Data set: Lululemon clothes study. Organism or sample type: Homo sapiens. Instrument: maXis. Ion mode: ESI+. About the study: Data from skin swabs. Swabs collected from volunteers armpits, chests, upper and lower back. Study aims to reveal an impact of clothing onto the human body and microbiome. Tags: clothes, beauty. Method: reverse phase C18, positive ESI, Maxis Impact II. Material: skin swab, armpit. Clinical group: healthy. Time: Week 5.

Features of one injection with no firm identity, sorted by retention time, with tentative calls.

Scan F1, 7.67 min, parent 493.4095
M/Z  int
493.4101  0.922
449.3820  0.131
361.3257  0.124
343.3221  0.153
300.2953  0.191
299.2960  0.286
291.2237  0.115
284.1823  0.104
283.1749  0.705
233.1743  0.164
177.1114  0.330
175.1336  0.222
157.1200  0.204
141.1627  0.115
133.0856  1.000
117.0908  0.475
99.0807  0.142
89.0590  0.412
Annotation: Tentatively CCCCCCCCCCCCCCCOCCOCCOCCOCCOCCOCCO or a related isomer (C27H56O7, [M+H]+). (p = 0.54).
Chance of each structure for C27H56O7 [M+H]+: CCCCCCCCCCCCCCCOCCOCCOCCOCCOCCOCCO (0.54) | CC(C)CCCC(C)CCCC(C)CCOCCOCCOCCOCCOCCOCCO (0.05) | not listed (0.41)
Peaks: 493.4101 C27H57O7+ (precursor) | 449.3820 C25H53O6+ (C2H4O lost) | 343.3221 C21H43O3+ | 299.2960 C19H39O2+ | 283.1749 C12H27O7+ | 233.1743 C12H25O4+ | 175.1336 C9H19O3+ | 141.1627 C10H21+ | 117.0908 C6H13O2+ | 99.0807 C6H11O+

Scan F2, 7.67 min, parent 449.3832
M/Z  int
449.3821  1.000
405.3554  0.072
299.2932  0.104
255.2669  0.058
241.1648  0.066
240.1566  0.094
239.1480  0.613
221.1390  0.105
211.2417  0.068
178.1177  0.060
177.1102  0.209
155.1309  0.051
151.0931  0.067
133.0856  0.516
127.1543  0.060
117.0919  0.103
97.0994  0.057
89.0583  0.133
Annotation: Tentatively CCCCCCCCCCCCCCCOCCOCCOCCOCCOCCO or a related isomer (C25H52O6, [M+H]+). (p = 0.55).
Chance of each structure for C25H52O6 [M+H]+: CCCCCCCCCCCCCCCOCCOCCOCCOCCOCCO (0.55) | not listed (0.45)
Peaks: 449.3821 C25H53O6+ (precursor) | 405.3554 C23H49O5+ (C2H4O lost) | 299.2932 C19H39O2+ | 255.2669 C17H35O+ | 239.1480 C10H23O6+ | 211.2417 C15H31+ | 117.0919 C6H13O2+ | 97.0994 C7H13+

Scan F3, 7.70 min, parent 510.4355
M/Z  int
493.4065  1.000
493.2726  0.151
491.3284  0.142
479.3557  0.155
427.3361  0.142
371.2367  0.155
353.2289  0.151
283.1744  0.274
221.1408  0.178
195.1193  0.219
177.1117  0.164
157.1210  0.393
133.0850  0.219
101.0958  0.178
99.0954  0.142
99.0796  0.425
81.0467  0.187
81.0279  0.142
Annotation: The ion is C27H60NO7+. A better scan would help confirm this.

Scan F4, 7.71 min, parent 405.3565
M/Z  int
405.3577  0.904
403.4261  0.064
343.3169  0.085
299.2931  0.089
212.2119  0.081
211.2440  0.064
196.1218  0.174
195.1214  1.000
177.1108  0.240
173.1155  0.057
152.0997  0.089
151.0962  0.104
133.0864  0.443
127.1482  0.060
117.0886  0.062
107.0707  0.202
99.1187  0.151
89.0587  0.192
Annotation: Tentatively 2-[2-[2-(2-pentadecoxyethoxy)ethoxy]ethoxy]ethanol, CCCCCCCCCCCCCCCOCCOCCOCCOCCO or a related isomer (C23H48O5, [M+H]+). (p = 0.62).
Chance of each structure for C23H48O5 [M+H]+: 2-[2-[2-(2-pentadecoxyethoxy)ethoxy]ethoxy]ethanol, CCCCCCCCCCCCCCCOCCOCCOCCOCCO (0.62) | not listed (0.38)
Peaks: 405.3577 C23H49O5+ (precursor) | 343.3169 C21H43O3+ (C2H6O2 lost) | 299.2931 C19H39O2+ | 211.2440 C15H31+ | 195.1214 C8H19O5+ | 173.1155 C9H17O3+ | 151.0962 C6H15O4+ | 127.1482 C9H19+ | 107.0707 C4H11O3+ | 99.1187 C7H15+

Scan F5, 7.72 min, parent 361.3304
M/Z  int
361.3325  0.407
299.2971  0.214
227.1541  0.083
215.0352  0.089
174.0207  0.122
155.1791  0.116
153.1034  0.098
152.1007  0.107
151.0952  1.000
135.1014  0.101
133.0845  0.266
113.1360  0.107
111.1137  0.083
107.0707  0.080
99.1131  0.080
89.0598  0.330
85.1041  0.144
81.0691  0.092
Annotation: Tentatively 2-[2-(2-pentadecoxyethoxy)ethoxy]ethanol, CCCCCCCCCCCCCCCOCCOCCOCCO or a related isomer (C21H44O4, [M+H]+). (p = 0.61).
Chance of each structure for C21H44O4 [M+H]+: 2-[2-(2-pentadecoxyethoxy)ethoxy]ethanol, CCCCCCCCCCCCCCCOCCOCCOCCO (0.61) | not listed (0.39)
Peaks: 361.3325 C21H45O4+ (precursor) | 299.2971 C19H39O2+ (C2H6O2 lost) | 155.1791 C11H23+ | 151.0952 C6H15O4+ | 135.1014 C6H15O3+ | 107.0707 C4H11O3+ | 81.0691 C6H9+

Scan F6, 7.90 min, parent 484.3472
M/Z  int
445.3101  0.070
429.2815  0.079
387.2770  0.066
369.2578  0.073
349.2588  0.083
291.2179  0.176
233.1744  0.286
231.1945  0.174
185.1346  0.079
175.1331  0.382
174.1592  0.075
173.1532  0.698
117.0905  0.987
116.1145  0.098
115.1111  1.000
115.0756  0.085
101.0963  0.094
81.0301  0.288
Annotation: Ion C23H50NO9+, likely [M+NH4]+ of C23H46O9; structure open. A better scan would help confirm this. (p = 0.73).
Peaks: 387.2770 C21H39O6+ (C2H11NO3 lost) | 349.2588 C18H37O6+ | 291.2179 C15H31O5+ | 233.1744 C12H25O4+ | 231.1945 C13H27O3+ | 185.1346 C14H17+ | 175.1331 C9H19O3+ | 173.1532 C10H21O2+ | 117.0905 C6H13O2+ | 115.1111 C7H15O+ | 115.0756 C6H11O2+ | 101.0963 C6H13O+

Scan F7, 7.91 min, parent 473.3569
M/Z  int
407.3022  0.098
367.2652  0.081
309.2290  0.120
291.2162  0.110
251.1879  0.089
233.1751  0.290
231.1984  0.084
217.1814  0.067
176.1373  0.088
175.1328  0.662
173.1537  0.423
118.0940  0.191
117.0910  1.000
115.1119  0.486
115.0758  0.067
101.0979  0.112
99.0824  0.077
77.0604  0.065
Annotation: By mass alone: 101.0979 C6H13O+, 99.0824 C6H11O+, 77.0604 C3H9O2+. Tentative formulas, best first: C25H49N2O6+ (88% of fragment height).

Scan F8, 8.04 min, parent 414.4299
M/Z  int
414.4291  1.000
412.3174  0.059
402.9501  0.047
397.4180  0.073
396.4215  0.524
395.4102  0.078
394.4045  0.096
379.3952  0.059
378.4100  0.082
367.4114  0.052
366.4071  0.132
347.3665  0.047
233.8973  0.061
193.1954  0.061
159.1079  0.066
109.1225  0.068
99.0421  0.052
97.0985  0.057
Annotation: Best ion formula, uncertain: C26H56NO2+. (p = 0.72).
Peaks: 414.4291 C26H56NO2+ (precursor) | 396.4215 C26H54NO+ (H2O lost) | 379.3952 C26H51O+ (H2O + NH3 lost) | 378.4100 C26H52N+ (2 H2O lost) | 366.4071 C25H52N+ (CH4O2 lost) | 347.3665 C25H47+ (CH9NO2 lost) | 193.1954 C14H25+

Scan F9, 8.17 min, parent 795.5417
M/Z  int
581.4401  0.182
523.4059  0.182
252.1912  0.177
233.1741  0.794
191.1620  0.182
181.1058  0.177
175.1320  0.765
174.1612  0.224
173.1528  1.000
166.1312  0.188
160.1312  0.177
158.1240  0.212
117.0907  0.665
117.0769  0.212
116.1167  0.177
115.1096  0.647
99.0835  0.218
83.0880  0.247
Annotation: Tentatively CC(O)COC(C)COC(C)COC(C)COC(C)COC(C)COC(C)COC(C)COC(C)COC(C)COC(C)COC(C)COC(C)CO (C39H80O14, [M+Na]+). A better scan would help confirm this. (p = 0.54).
Chance of each structure for C39H80O14 [M+Na]+: CC(O)COC(C)COC(C)COC(C)COC(C)COC(C)COC(C)COC(C)COC(C)COC(C)COC(C)COC(C)COC(C)CO (0.54) | not listed (0.46)
Peaks: 233.1741 C12H25O4+ | 181.1058 C7H17O5+ | 175.1320 C9H19O3+ | 173.1528 C10H21O2+ | 117.0907 C6H13O2+

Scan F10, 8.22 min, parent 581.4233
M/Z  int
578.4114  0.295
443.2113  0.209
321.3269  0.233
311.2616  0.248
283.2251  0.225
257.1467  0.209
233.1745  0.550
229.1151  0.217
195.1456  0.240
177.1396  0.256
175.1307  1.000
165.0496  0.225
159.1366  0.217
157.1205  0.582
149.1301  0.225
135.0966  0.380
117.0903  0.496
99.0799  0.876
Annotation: Best ion formula, uncertain: C30H61O10+. A better scan would help confirm this. Some main peaks are unassigned, so the spectrum may be mixed.

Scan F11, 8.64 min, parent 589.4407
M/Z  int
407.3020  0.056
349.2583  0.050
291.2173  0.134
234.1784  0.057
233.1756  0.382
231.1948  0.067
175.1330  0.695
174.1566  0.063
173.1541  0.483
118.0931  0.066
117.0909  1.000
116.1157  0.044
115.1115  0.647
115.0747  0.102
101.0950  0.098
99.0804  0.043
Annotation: Tentative formulas, best first: C31H61N2O8+ (85% of fragment height).

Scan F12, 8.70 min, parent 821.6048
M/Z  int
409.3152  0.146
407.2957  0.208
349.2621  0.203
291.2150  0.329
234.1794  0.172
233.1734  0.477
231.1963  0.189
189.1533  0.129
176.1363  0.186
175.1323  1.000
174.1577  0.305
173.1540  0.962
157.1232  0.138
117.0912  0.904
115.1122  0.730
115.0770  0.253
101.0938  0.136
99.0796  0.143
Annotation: By mass alone: 115.0770 C6H11O2+.

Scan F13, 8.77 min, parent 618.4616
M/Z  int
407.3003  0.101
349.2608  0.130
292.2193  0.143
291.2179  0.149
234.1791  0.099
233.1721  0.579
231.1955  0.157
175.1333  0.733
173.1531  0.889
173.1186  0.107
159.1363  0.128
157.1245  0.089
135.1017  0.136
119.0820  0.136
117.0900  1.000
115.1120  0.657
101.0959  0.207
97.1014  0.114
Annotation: By mass alone: 97.1014 C7H13+.

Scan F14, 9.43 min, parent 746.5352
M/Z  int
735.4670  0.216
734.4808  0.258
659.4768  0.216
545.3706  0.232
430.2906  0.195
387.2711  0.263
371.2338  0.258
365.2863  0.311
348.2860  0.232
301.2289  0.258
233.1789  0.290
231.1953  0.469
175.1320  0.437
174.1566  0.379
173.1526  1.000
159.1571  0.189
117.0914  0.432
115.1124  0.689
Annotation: Tentative formulas, best first: C40H77NO9P+ (82% of fragment height).

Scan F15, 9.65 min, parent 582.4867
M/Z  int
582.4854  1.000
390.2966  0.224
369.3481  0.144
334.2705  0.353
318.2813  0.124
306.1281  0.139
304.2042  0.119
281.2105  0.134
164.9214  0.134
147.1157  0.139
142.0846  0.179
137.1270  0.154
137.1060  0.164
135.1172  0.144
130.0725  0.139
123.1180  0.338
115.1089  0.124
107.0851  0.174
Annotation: By mass alone: 123.1180 C9H15+.
